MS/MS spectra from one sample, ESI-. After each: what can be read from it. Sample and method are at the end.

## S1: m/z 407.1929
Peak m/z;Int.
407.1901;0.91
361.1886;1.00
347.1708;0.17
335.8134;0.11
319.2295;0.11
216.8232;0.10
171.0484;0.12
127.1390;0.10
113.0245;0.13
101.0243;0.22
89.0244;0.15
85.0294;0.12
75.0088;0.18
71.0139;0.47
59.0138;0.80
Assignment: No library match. Ranked ion formulas (unconfirmed): C18H31O10- 0.87. Assuming C18H31O10-: fragments: 361.1886 C17H29O8-, 347.1708 C16H27O8-, 113.0245 C5H5O3-, 101.0243 C4H5O3-, 89.0244 C3H5O3-, 85.0294 C4H5O2-, 75.0088 C2H3O3-, 71.0139 C3H3O2-, 59.0138 C2H3O2-. Precursor loses CH2O2 to 361.1886. CE 27.5.

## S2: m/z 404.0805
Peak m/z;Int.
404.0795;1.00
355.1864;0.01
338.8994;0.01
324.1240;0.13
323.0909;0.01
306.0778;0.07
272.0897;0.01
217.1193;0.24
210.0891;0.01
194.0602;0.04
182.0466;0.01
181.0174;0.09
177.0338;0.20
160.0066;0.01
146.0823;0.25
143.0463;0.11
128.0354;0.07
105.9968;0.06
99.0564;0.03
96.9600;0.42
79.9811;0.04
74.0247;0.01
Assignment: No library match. No formula scored well. Precursor loses SO3 to 324.1240. By mass alone: 146.0823 C6H12NO3-, 143.0463 C5H7N2O3-, 128.0354 C5H6NO3-, 99.0564 C4H7N2O-. CE 27.5.

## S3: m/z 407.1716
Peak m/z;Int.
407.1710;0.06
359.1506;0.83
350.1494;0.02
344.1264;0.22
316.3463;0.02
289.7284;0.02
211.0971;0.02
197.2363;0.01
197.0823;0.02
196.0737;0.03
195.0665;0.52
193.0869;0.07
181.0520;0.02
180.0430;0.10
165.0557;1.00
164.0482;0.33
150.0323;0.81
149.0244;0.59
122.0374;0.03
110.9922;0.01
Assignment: [M-H]- of C21H28O8; best candidate, uncertain: COc1cc(C(O)C(CO)Oc2c(OC)cc(CCCO)cc2OC)ccc1O. Estimated probability 0.53. CE 27.5.
Ranked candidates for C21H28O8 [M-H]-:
  COc1cc(C(O)C(CO)Oc2c(OC)cc(CCCO)cc2OC)ccc1O: 53%
  COc1ccc(C(O)C(CO)Oc2c(OC)cc(C(C)O)cc2OC)cc1OC: 3%
  not listed: 44%
Peaks:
  m/z 149.0244 C8H5O3-
  m/z 150.0323 C8H6O3-•
  m/z 164.0482 C9H8O3-•
  m/z 165.0557 C9H9O3-
  m/z 180.0430 C9H8O4-•
  m/z 193.0869 C11H13O3-
  m/z 195.0665 C10H11O4-
  m/z 344.1264 C19H20O6-•
  m/z 359.1506 C20H23O6-
  m/z 407.1710 precursor

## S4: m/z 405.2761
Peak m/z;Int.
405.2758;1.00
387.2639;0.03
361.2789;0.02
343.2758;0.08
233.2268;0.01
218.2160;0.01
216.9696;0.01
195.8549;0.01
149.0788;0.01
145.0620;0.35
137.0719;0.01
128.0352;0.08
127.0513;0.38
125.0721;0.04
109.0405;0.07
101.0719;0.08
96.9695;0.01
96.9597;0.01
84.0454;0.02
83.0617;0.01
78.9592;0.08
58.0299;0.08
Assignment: Probably FA 18:3 amide of glutamine, C23H38N2O4, as [M-H]-. Estimated probability 0.71. CE 27.5.
Peaks:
  m/z 58.0299 C2H4NO-
  m/z 84.0454 C4H6NO-
  m/z 101.0719 C4H9N2O-
  m/z 109.0405 C5H5N2O-
  m/z 125.0721 C6H9N2O-
  m/z 127.0513 C5H7N2O2-
  m/z 128.0352 C5H6NO3-
  m/z 145.0620 C5H9N2O3-
  m/z 343.2758 C22H35N2O-
  m/z 405.2758 precursor

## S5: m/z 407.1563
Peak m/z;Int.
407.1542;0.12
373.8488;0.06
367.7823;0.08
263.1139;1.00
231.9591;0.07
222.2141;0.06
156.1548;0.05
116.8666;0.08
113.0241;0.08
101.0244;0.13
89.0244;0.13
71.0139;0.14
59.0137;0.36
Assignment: Tentative composition C17H27O11-. Estimated probability 0.73. CE 27.5.
Ranked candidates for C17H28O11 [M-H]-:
  C#CCCCOC1OC(CO)C(OC2OC(CO)C(O)C(O)C2O)C(O)C1O: 5%
  CC=C(COC1OC(CO)C(O)C(O)C1O)C(CC(=O)O)C(CO)C(=O)OC: 4%
  O=C(CC1OC(CO)C(OC2OC(CO)C(O)C(O)C2O)C(O)C1O)C1CC1: 4%
  not listed: 87%
Peaks:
  m/z 59.0137 C2H3O2-
  m/z 71.0139 C3H3O2-
  m/z 89.0244 C3H5O3-
  m/z 101.0244 C4H5O3-
  m/z 113.0241 C5H5O3-
  m/z 263.1139 C11H19O7-
  m/z 407.1542 precursor

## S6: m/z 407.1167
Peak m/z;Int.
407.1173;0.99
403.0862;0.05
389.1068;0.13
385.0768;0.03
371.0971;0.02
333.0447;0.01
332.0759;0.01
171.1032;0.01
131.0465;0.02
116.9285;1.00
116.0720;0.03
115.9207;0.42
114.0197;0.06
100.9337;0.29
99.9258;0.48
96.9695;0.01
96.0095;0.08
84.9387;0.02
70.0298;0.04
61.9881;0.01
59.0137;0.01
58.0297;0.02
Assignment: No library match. No formula scored well. Precursor loses H2O to 389.1068. By mass alone: 114.0197 C4H4NO3-, 96.0095 C4H2NO2-. CE 27.5.

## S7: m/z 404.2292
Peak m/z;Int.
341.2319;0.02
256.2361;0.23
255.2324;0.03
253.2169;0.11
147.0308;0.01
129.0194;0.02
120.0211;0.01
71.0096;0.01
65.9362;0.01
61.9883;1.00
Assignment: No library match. Ranked ion formulas (unconfirmed): C19H34NO8- 0.80. CE 27.5.

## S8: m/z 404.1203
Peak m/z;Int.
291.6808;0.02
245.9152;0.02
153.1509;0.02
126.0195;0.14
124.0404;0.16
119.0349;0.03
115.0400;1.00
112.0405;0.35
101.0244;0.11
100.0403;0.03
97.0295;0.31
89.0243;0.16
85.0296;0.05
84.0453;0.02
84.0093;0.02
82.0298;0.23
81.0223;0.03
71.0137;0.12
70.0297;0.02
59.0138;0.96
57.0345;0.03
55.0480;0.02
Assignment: Tentative composition C16H22NO11-. Estimated probability 0.81. CE 27.5.
Peaks:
  m/z 59.0138 C2H3O2-
  m/z 71.0137 C3H3O2-
  m/z 82.0298 C4H4NO-
  m/z 85.0296 C4H5O2-
  m/z 89.0243 C3H5O3-
  m/z 97.0295 C5H5O2-
  m/z 101.0244 C4H5O3-
  m/z 112.0405 C5H6NO2-
  m/z 115.0400 C5H7O3-
  m/z 124.0404 C6H6NO2-
  m/z 126.0195 C5H4NO3-

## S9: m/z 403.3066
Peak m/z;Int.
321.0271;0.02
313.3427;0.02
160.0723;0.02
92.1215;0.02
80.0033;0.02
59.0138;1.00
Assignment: Tentative composition C22H43O6-. Estimated probability 0.82. CE 27.5.
Peaks:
  m/z 59.0138 C2H3O2-

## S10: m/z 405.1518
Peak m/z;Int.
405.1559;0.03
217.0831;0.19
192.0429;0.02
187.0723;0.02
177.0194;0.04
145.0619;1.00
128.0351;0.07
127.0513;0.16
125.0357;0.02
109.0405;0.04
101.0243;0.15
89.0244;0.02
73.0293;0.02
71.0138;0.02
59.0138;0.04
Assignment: C16H25N2O10-; most likely C16H26N2O10 as [M-H]-. No structure assigned. Estimated probability 0.70. CE 27.5.
Peaks:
  m/z 59.0138 C2H3O2-
  m/z 101.0243 C4H5O3-
  m/z 109.0405 C5H5N2O-
  m/z 127.0513 C5H7N2O2-
  m/z 128.0351 C5H6NO3-
  m/z 145.0619 C5H9N2O3-
  m/z 177.0194 C9H5O4-
  m/z 217.0831 C8H13N2O5-
  m/z 405.1559 precursor

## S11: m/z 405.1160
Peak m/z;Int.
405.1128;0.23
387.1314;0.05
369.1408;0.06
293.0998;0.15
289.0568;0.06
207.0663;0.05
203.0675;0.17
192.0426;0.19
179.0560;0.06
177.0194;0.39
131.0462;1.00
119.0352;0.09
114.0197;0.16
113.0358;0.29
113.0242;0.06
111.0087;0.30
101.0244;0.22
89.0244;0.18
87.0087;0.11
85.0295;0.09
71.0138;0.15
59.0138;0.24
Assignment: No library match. Ranked ion formulas (unconfirmed): C15H21N2O11- 0.39; C16H25N2O6S2- 0.09. By mass alone: 119.0352 C4H7O4-, 114.0197 C4H4NO3-, 113.0358 C4H5N2O2-, 113.0242 C5H5O3-, 111.0087 C5H3O3-, 101.0244 C4H5O3-, 89.0244 C3H5O3-, 87.0087 C3H3O3-, 85.0295 C4H5O2-, 71.0138 C3H3O2-, 59.0138 C2H3O2-. Possible markers: 89.0244 (lactate). CE 27.5.

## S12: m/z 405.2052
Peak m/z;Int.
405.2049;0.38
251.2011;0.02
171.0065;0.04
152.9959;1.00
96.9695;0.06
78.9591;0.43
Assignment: A weak lead: LPA 16:2, C19H35O7P, [M-H]-. Estimated probability 0.69. CE 27.5.
Peaks:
  m/z 78.9591 O3P-
  m/z 96.9695 H2O4P-
  m/z 152.9959 C3H6O5P-
  m/z 405.2049 precursor

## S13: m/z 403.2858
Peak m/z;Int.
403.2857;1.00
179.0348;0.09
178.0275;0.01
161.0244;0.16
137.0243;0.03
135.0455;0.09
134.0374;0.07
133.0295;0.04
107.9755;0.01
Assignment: [M-H]- of C25H40O4; a weak lead is hexadecyl 3-(3,4-dihydroxyphenyl)prop-2-enoate, CCCCCCCCCCCCCCCCOC(=O)C=Cc1ccc(O)c(O)c1 or something close to it. Estimated probability 0.50. CE 27.5.
Ranked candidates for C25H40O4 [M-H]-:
  hexadecyl 3-(3,4-dihydroxyphenyl)prop-2-enoate, CCCCCCCCCCCCCCCCOC(=O)C=Cc1ccc(O)c(O)c1: 50%
  not listed: 50%
Peaks:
  m/z 133.0295 C8H5O2-
  m/z 134.0374 C8H6O2-•
  m/z 135.0455 C8H7O2-
  m/z 137.0243 C7H5O3-
  m/z 161.0244 C9H5O3-
  m/z 179.0348 C9H7O4-
  m/z 403.2857 precursor

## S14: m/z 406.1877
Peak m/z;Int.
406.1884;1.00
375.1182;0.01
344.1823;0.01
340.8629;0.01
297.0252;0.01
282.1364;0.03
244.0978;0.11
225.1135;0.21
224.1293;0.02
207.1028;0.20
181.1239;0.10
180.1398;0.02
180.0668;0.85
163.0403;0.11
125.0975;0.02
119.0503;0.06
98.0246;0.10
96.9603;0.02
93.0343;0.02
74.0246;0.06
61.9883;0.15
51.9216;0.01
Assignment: Tentative composition C21H28NO7-. Estimated probability 0.75. CE 27.5.
Peaks:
  m/z 74.0246 C2H4NO2-
  m/z 98.0246 C4H4NO2-
  m/z 119.0503 C8H7O-
  m/z 163.0403 C9H7O3-
  m/z 180.0668 C9H10NO3-
  m/z 181.1239 C11H17O2-
  m/z 207.1028 C12H15O3-
  m/z 225.1135 C12H17O4-
  m/z 244.0978 C14H14NO3-
  m/z 406.1884 precursor

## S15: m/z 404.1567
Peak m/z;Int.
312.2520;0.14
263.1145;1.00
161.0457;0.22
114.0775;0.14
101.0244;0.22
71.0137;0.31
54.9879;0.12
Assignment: Tentative composition C17H26NO10-. Estimated probability 0.55. CE 27.5.
Peaks:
  m/z 71.0137 C3H3O2-
  m/z 101.0244 C4H5O3-
  m/z 161.0457 C6H9O5-
  m/z 263.1145 C11H19O7-

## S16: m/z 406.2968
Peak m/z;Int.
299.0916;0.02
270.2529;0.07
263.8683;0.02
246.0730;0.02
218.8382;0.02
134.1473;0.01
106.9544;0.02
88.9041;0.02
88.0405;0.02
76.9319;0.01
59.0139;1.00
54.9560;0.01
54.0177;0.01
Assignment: C24H40NO4-; most likely C24H41NO4 as [M-H]-. No structure assigned. Estimated probability 0.81. CE 27.5.
Peaks:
  m/z 59.0139 C2H3O2-

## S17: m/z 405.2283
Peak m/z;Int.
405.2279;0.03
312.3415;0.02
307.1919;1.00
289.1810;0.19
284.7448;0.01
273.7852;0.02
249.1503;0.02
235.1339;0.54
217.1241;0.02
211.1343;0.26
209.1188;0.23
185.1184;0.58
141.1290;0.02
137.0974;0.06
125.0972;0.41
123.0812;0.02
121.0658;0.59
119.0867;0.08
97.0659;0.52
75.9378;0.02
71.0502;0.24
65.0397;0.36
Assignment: C23H33O6-; most likely C23H34O6 as [M-H]-. No structure assigned. Estimated probability 0.87. CE 27.5.
Peaks:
  m/z 65.0397 C5H5-
  m/z 71.0502 C4H7O-
  m/z 97.0659 C6H9O-
  m/z 119.0867 C9H11-
  m/z 121.0658 C8H9O-
  m/z 125.0972 C8H13O-
  m/z 137.0974 C9H13O-
  m/z 185.1184 C10H17O3-
  m/z 209.1188 C12H17O3-
  m/z 211.1343 C12H19O3-
  m/z 235.1339 C14H19O3-
  m/z 289.1810 C18H25O3-
  m/z 307.1919 C18H27O4-
  m/z 405.2279 precursor

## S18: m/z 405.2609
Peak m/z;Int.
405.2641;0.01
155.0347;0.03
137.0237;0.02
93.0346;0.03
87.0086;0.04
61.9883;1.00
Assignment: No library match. Ranked ion formulas (unconfirmed): C19H37N2O7- 0.75. CE 27.5.

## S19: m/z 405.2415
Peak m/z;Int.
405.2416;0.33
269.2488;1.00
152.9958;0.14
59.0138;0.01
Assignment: C20H38O6P-; most likely C20H39O6P as [M-H]-. No structure assigned. Class: Glycerophospholipids. Estimated probability 0.73. CE 27.5.
Ranked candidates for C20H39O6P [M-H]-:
  CCCCCCCCCCCCCCCCC(=O)OCC1COP(=O)(O)O1: 20%
  not listed: 80%
Peaks:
  m/z 152.9958 C3H6O5P-
  m/z 269.2488 C17H33O2-
  m/z 405.2416 precursor

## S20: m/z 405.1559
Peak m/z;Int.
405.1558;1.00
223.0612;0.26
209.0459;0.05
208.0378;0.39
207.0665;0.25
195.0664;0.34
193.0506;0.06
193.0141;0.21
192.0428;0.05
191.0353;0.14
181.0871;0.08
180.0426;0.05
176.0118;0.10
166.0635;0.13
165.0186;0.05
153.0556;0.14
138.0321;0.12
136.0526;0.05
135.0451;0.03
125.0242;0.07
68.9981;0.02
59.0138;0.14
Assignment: [M-H]- of C21H26O8; a weak lead is COc1cc(CCCO)ccc1OC(CO)C(=O)c1cc(OC)c(O)c(OC)c1 or something close to it. Estimated probability 0.51. CE 27.5.
Ranked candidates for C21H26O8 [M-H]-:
  COc1cc(CCCO)ccc1OC(CO)C(=O)c1cc(OC)c(O)c(OC)c1: 24%
  not listed: 76%
Peaks:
  m/z 59.0138 C2H3O2-
  m/z 68.9981 C3HO2-
  m/z 125.0242 C6H5O3-
  m/z 135.0451 C8H7O2-
  m/z 136.0526 C8H8O2-•
  m/z 138.0321 C7H6O3-•
  m/z 153.0556 C8H9O3-
  m/z 165.0186 C8H5O4-
  m/z 166.0635 C9H10O3-•
  m/z 180.0426 C9H8O4-•
  m/z 181.0871 C10H13O3-
  m/z 191.0353 C10H7O4-
  m/z 192.0428 C10H8O4-•
  m/z 193.0141 C9H5O5-
  m/z 193.0506 C10H9O4-
  m/z 195.0664 C10H11O4-
  m/z 207.0665 C11H11O4-
  m/z 208.0378 C10H8O5-•
  m/z 209.0459 C10H9O5-
  m/z 223.0612 C11H11O5-
  m/z 405.1558 precursor

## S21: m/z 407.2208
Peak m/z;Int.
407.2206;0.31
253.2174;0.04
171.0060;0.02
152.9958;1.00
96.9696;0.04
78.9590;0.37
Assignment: A weak lead: LPA 16:1, C19H37O7P, [M-H]-. Estimated probability 0.63. CE 27.5.
Peaks:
  m/z 78.9590 O3P-
  m/z 96.9696 H2O4P-
  m/z 152.9958 C3H6O5P-
  m/z 253.2174 C16H29O2-
  m/z 407.2206 precursor

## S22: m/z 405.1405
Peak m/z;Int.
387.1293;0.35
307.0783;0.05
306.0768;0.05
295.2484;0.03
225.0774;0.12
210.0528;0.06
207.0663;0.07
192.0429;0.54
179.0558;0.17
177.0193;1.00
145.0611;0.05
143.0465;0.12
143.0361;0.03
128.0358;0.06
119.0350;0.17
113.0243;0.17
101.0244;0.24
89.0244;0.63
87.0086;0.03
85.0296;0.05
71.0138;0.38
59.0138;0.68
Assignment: [M-H]- of C17H26O11; a weak lead is COc1cc(C(O)C(O)COC2OC(CO)C(O)C(O)C2O)cc(OC)c1O or something close to it. Estimated probability 0.51. CE 27.5.
Ranked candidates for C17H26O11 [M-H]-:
  COc1cc(C(O)C(O)COC2OC(CO)C(O)C(O)C2O)cc(OC)c1O: 16%
  not listed: 84%
Peaks:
  m/z 59.0138 C2H3O2-
  m/z 71.0138 C3H3O2-
  m/z 85.0296 C4H5O2-
  m/z 89.0244 C3H5O3-
  m/z 101.0244 C4H5O3-
  m/z 113.0243 C5H5O3-
  m/z 119.0350 C4H7O4-
  m/z 177.0193 C9H5O4-
  m/z 179.0558 C6H11O6-
  m/z 192.0429 C10H8O4-•
  m/z 207.0663 C11H11O4-
  m/z 225.0774 C11H13O5-
  m/z 387.1293 C17H23O10-

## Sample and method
Source given for the study: Coptis chinensis
Mass spectrometer: Q Exactive
Data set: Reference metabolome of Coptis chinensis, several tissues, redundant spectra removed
